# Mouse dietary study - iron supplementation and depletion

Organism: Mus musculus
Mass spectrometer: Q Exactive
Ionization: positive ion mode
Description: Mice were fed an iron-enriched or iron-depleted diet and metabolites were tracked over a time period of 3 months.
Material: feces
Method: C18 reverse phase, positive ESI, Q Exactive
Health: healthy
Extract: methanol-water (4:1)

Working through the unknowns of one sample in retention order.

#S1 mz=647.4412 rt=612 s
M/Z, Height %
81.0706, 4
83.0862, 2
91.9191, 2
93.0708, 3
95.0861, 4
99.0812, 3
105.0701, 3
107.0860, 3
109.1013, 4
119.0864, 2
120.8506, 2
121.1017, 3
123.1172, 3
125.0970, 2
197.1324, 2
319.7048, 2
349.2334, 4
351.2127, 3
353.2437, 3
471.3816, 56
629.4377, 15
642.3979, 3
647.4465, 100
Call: Low-mass fragments fit 121.1017 C9H13+, 109.1013 C8H13+, 99.0812 C6H11O+, 95.0861 C7H11+, 81.0706 C6H9+. No formula scored well. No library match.

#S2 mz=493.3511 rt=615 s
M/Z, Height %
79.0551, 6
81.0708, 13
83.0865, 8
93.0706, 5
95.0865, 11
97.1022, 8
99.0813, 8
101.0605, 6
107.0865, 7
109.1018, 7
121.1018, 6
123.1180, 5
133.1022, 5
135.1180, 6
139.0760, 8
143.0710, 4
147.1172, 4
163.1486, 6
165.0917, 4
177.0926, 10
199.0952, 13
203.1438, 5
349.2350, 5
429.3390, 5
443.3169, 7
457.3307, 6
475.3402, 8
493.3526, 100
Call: Precursor loses H2O to 475.3402, 2 H2O to 457.3307. Best ion formula, uncertain: C27H50NaO6+.

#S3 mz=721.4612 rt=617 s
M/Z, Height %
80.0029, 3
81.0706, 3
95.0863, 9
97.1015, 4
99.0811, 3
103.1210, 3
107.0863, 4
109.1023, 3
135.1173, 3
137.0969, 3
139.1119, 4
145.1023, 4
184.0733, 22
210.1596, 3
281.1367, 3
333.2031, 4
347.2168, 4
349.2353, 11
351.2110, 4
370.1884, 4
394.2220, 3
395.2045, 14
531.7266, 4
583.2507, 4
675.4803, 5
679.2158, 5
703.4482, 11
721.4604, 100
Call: Low-mass fragments fit 145.1023 C11H13+, 137.0969 C9H13O+, 107.0863 C8H11+, 97.1015 C7H13+, 95.0863 C7H11+. No formula scored well. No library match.

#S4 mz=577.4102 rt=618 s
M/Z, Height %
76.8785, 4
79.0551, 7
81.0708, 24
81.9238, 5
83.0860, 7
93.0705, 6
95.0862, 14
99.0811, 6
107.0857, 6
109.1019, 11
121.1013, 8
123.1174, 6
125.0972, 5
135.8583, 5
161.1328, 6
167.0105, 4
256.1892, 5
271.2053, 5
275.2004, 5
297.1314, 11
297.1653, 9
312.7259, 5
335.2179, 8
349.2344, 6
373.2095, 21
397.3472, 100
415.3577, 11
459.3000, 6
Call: Precursor loses C6H10O5 to 415.3577, C6H12O6 to 397.3472. Assigned ions: 397.3472 C28H45O+, 81.0708 C6H9+. Best ion formula, uncertain: C34H57O7+. Class: Steroids and steroid derivatives.
Ranked candidates for C34H56O7 [M+H]+: 0.19 CC1CCC2C(C1)CC1C(CCC3C1CC1C3CC(O)C3CC(OC4OC(CO)C(O)C(O)C4O)CCC31C)C2C | 0.18 CC1CCC2(CC3CC4C5CCC6CC(OC7OC(CO)C(O)C(O)C7O)CCC6(C)C5CCC4(C)C3C2C)OC1 | 0.14 CC(C)C(C)CCC(C)C1CCC2C3CC=C4CC(OC5OC(CO)C(O)C(O)C5O)CCC4(C)C3C(=O)CC12C | 0.49 none of these

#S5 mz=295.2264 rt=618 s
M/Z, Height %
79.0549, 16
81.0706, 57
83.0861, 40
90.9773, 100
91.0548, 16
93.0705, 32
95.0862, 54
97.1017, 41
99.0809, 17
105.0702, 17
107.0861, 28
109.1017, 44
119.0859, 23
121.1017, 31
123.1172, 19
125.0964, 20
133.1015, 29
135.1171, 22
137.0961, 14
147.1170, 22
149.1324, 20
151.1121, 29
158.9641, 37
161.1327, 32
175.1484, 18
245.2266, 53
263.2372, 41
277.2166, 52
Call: Precursor loses H2O to 277.2166. Fragments: 95.0862 C7H11+, 81.0706 C6H9+. Ion C18H31O3+, likely [M+H]+ of C18H30O3; structure open.

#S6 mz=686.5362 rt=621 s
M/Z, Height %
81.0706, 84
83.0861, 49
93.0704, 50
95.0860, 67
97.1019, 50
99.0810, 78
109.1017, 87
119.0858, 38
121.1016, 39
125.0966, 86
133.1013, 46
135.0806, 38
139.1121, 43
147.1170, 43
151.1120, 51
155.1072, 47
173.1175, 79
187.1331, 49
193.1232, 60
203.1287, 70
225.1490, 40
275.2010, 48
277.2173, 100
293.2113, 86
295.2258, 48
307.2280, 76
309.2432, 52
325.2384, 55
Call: Low-mass fragments fit 125.0966 C8H13O+, 109.1017 C8H13+, 99.0810 C6H11O+, 95.0860 C7H11+, 81.0706 C6H9+. Formula candidates: C42H72NO6+, score 0.81. The first would be C42H68O6 as [M+NH4]+. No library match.

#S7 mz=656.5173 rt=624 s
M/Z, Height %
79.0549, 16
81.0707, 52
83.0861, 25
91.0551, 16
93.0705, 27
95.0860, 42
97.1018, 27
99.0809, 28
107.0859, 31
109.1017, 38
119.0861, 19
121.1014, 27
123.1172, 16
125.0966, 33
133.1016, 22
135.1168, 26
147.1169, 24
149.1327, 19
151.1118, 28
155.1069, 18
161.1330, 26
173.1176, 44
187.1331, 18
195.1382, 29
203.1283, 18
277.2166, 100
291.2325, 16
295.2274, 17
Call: Low-mass fragments fit 125.0966 C8H13O+, 109.1017 C8H13+, 107.0859 C8H11+, 95.0860 C7H11+, 81.0707 C6H9+. Formula candidates: C41H71NO3P+, score 0.09. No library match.

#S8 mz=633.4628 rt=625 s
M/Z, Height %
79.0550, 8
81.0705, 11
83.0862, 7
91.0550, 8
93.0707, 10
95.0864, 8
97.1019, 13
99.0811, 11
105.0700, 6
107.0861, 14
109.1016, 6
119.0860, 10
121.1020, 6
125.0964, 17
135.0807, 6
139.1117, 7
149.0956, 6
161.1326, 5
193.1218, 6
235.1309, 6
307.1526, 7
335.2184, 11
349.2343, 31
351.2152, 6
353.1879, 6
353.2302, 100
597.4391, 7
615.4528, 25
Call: Precursor loses H2O to 615.4528. Low-mass fragments fit 119.0860 C9H11+, 107.0861 C8H11+, 99.0811 C6H11O+, 97.1019 C7H13+, 81.0705 C6H9+. No formula scored well. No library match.
